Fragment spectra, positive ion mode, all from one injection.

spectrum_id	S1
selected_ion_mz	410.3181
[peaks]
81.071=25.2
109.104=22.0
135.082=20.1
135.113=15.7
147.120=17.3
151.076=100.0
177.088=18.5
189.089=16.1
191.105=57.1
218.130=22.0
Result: Small ions: 151.076 C9H11O2+. RT 11.8 min.

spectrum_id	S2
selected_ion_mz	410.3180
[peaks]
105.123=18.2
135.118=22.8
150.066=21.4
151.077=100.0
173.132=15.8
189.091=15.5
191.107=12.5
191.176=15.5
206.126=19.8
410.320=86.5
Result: Small ions: 173.132 C13H17+, 135.118 C10H15+. RT 11.8 min.

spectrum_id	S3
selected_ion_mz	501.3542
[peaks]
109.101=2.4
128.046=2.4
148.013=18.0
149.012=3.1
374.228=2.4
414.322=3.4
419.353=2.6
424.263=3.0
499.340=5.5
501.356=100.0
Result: Likely formula C29H50O5 ([M+Na]+, ion C29H50NaO5+). Another ion of the same compound would help confirm this. RT 11.8 min.
Fragment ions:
- 501.356 C29H50NaO5+ (precursor)
- 419.353 C27H47O3+ (loss of C2H3NaO2)
- 148.013 C6H5NaO3+•
- 109.101 C8H13+

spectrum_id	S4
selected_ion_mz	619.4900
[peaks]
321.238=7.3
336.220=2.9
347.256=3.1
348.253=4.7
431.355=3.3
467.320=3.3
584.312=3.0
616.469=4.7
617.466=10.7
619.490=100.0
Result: Ion formula probably C38H67O6+. This scan alone may not settle the call. RT 11.8 min.

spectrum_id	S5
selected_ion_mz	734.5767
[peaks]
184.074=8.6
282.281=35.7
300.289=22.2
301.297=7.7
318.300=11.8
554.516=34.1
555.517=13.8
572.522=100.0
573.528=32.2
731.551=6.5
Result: Likely formula C40H79NO10 ([M+H]+, ion C40H80NO10+). This scan alone may not settle the call. RT 11.8 min.
Fragment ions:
- 572.522 C34H70NO5+ (loss of C6H10O5)
- 554.516 C34H68NO4+ (loss of C6H12O6)
- 318.300 C18H40NO3+
- 300.289 C18H38NO2+

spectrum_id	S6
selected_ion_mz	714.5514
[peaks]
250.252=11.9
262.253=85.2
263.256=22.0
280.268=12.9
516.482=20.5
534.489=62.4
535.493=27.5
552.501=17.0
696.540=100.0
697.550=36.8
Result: Tentatively the lipid HexCer 34:2;O3 (C40H75NO9, [M+H]+). RT 11.9 min.
Fragment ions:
- 697.550 C40H75NO8+•
- 696.540 C40H74NO8+ (loss of H2O)
- 552.501 C34H66NO4+ (loss of C6H10O5)
- 534.489 C34H64NO3+ (loss of C6H12O6)
- 262.253 C18H32N+
- 250.252 C17H32N+

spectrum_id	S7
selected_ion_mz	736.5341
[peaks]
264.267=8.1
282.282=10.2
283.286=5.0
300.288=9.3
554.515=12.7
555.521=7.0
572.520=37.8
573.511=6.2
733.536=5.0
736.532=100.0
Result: Composition C40H75NNaO9+; not identified further. Another ion of the same compound would help confirm this. RT 11.9 min.

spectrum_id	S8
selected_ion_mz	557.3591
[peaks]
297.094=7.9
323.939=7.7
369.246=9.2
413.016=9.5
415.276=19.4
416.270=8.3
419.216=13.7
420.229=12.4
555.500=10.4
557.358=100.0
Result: Unknown. RT 11.9 min.

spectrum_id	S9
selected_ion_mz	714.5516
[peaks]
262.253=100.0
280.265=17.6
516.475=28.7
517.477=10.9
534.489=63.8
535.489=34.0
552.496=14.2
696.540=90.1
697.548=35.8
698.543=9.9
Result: Likely formula C40H75NO9 ([M+H]+, ion C40H76NO9+). Class: Sphingolipids. RT 11.9 min.
Fragment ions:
- 697.548 C40H75NO8+•
- 696.540 C40H74NO8+ (loss of H2O)
- 552.496 C34H66NO4+ (loss of C6H10O5)
- 535.489 C38H63O+ (loss of C2H13NO8)
- 534.489 C34H64NO3+ (loss of C6H12O6)
- 516.475 C34H62NO2+ (loss of C6H14O7)
- 280.265 C18H34NO+
- 262.253 C18H32N+

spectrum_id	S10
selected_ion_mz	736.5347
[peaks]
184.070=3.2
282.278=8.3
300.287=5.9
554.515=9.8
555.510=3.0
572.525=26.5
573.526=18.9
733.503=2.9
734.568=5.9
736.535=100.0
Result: Ion formula probably C42H74NO9+. This scan alone may not settle the call. RT 11.9 min.
Fragment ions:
- 736.535 C42H74NO9+ (precursor)
- 573.526 C38H69O3+ (loss of C4H5NO6)
- 572.525 C34H70NO5+ (loss of C8H4O4)
- 555.510 C38H67O2+ (loss of C4H7NO7)
- 554.515 C34H68NO4+ (loss of C8H6O5)
- 282.278 C18H36NO+

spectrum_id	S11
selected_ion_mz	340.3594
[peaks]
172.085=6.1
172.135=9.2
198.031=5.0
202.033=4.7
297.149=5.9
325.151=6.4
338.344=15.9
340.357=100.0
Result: Ion formula probably C22H46NO+. This scan alone may not settle the call. RT 11.9 min.

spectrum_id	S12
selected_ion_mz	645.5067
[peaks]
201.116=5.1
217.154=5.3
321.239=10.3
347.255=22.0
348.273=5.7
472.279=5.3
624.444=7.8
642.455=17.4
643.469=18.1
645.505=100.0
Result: Ion formula probably C38H70NaO6+. This scan alone may not settle the call. RT 11.9 min.

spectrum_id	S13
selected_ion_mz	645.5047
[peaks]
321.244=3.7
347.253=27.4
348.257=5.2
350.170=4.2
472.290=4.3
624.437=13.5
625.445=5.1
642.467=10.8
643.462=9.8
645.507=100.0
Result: Ion formula probably C38H70NaO6+. This scan alone may not settle the call. RT 12.0 min.

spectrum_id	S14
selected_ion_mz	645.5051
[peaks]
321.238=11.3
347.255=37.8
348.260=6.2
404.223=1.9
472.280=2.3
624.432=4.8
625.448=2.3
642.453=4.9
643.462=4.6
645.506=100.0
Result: Ion formula probably C38H70NaO6+. RT 12.0 min.
Possible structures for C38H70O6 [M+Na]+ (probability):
- CCCCCCCCC1OC1CCCCCCCC(=O)OCCOC(=O)CCCCCCCC1OC1CCCCCCCC, p=0.16
- CCCCCCC(O)CC=CCCCCCCCC(=O)OCCOC(=O)CCCCCCCC=CCC(O)CCCCCC, p=0.14
- something else, p=0.70
Fragment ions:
- 645.506 C38H70NaO6+ (precursor)
- 347.255 C20H36NaO3+

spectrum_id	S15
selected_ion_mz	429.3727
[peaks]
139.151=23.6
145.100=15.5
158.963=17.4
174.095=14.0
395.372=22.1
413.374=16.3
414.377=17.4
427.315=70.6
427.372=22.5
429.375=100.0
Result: Ion formula probably C29H49O2+. Much of the strong signal is not assigned to this ion. RT 12.0 min.

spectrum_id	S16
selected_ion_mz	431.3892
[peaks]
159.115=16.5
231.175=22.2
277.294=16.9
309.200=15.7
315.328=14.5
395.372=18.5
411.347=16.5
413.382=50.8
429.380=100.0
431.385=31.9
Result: Ion formula probably C29H51O2+. This scan alone may not settle the call. Much of the strong signal is not assigned to this ion. RT 12.0 min.

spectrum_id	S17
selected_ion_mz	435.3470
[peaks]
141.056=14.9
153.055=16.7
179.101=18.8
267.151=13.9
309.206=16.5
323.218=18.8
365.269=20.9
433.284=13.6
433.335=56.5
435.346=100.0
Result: Ion formula probably C27H47O4+. This scan alone may not settle the call. RT 12.0 min.

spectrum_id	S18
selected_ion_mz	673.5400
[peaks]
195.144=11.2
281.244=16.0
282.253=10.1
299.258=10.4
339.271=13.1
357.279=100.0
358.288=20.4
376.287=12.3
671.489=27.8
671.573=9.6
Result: Tentatively CCCCCCCCC=CCCCCCCCC(=O)OC1CCC2(C)C(C1)CC(O)C1C2CC(O)C2(C)C(C(C)CCC(=O)O)CCC12 or a related isomer (C42H72O6, [M+H]+). Class: Steroids and steroid derivatives. RT 12.0 min.
Fragment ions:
- 358.288 C24H38O2+•
- 357.279 C24H37O2+
- 299.258 C18H35O3+

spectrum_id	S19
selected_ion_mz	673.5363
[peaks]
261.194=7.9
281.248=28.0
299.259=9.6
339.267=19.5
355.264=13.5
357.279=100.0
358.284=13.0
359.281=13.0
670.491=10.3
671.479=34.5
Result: Tentatively CCCCCCCCC=CCCCCCCCC(=O)OC1CCC2(C)C(C1)CC(O)C1C2CC(O)C2(C)C(C(C)CCC(=O)O)CCC12 or a related isomer (C42H72O6, [M+H]+). This scan alone may not settle the call. RT 12.1 min.
Fragment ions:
- 357.279 C24H37O2+
- 355.264 C24H35O2+
- 339.267 C24H35O+
- 299.259 C18H35O3+
- 281.248 C18H33O2+

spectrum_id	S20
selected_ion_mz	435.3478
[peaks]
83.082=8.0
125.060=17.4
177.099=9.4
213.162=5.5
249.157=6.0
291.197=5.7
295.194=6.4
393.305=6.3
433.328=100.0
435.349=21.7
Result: Ion formula probably C27H47O4+. This scan alone may not settle the call. RT 12.1 min.

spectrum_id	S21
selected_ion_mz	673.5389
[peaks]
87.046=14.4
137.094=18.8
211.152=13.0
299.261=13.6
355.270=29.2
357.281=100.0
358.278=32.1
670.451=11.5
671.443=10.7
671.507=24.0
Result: Likely CCCCCCCCC=CCCCCCCCC(=O)OC1CCC2(C)C(C1)CC(O)C1C2CC(O)C2(C)C(C(C)CCC(=O)O)CCC12 or a close isomer (C42H72O6, [M+H]+). RT 12.1 min.

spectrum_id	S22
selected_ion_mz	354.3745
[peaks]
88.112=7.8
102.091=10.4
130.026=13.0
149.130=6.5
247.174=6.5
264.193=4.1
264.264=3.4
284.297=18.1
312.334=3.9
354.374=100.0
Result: Ion formula probably C23H48NO+. This scan alone may not settle the call. RT 12.1 min.

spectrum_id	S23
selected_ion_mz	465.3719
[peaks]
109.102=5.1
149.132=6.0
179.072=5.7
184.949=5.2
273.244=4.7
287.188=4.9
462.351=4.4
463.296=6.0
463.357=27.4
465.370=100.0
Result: Small ions: 149.132 C11H17+, 109.102 C8H13+. RT 12.1 min.

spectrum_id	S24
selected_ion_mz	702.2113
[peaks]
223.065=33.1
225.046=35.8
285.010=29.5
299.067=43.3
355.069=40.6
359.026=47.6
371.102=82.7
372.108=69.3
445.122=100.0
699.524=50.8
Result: Likely siloxane background ion. This scan alone may not settle the call. RT 12.1 min.

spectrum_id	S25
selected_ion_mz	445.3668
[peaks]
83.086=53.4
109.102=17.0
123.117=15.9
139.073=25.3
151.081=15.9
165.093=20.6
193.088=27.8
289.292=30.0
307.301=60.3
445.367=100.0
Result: Ion formula probably C29H49O3+. RT 12.3 min.

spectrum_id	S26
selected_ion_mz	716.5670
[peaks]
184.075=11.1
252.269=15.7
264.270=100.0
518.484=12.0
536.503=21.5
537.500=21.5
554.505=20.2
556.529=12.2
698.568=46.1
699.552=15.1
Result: Likely the lipid HexCer 34:1;O3 (C40H77NO9, [M+H]+). RT 12.3 min.
Fragment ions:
- 556.529 C34H70NO4+ (loss of C6H8O5)
- 554.505 C38H66O2+•
- 537.500 C38H65O+ (loss of C2H13NO8)
- 536.503 C34H66NO3+ (loss of C6H12O6)
- 518.484 C38H62+•
- 264.270 C18H34N+
- 252.269 C17H34N+
- 184.075 C12H10NO+

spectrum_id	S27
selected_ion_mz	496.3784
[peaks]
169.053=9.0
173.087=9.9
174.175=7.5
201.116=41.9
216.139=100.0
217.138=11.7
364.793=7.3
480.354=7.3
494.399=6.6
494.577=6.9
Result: Ion formula probably C32H50NO3+. RT 12.3 min.
Fragment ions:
- 216.139 C14H18NO+
- 201.116 C13H15NO+•

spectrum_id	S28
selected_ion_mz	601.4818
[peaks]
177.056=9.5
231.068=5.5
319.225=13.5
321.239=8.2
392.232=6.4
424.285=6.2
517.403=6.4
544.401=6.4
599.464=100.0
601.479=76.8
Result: Ion formula probably C36H66NaO5+. Another ion of the same compound would help confirm this. RT 12.4 min.

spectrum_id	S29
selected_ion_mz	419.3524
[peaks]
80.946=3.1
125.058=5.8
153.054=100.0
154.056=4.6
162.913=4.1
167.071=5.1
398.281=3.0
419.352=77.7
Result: Ion formula probably C27H47O3+. This scan alone may not settle the call. RT 12.4 min.
Fragment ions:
- 419.352 C27H47O3+ (precursor)
- 167.071 C9H11O3+
- 153.054 C8H9O3+

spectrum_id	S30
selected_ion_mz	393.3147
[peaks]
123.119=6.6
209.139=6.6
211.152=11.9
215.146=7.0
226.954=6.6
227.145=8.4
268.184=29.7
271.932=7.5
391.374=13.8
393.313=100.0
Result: Ion formula probably C28H41O+. This scan alone may not settle the call. RT 12.4 min.

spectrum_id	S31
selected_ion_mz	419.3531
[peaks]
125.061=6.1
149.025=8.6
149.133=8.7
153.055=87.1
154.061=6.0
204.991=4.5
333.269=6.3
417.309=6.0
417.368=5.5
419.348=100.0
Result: Small ions: 153.055 C8H9O3+, 149.133 C11H17+, 125.061 C7H9O2+. RT 12.5 min.

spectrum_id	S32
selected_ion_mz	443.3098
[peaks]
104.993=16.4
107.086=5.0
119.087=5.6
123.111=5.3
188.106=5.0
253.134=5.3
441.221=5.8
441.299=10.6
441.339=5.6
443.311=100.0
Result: Small ions: 107.086 C8H11+. RT 12.5 min.

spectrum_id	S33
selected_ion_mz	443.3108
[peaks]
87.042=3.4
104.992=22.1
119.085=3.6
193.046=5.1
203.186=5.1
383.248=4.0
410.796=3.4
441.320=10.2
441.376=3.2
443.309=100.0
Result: Small ions: 119.085 C9H11+. RT 12.5 min.

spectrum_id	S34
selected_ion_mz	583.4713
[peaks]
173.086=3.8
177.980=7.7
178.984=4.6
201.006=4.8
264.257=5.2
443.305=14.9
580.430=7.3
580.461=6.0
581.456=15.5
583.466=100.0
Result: Ion formula probably C36H64NaO4+. Another ion of the same compound would help confirm this. RT 12.5 min.

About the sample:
Source: Mus musculus
Instrument: maXis
Method: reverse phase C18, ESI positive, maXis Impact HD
Material: feces
Strain: FVB
Treatment: normal chow diet
Time: 2-3 months
Extract: ethanol-water (9:1)
Antibiotics: none
Data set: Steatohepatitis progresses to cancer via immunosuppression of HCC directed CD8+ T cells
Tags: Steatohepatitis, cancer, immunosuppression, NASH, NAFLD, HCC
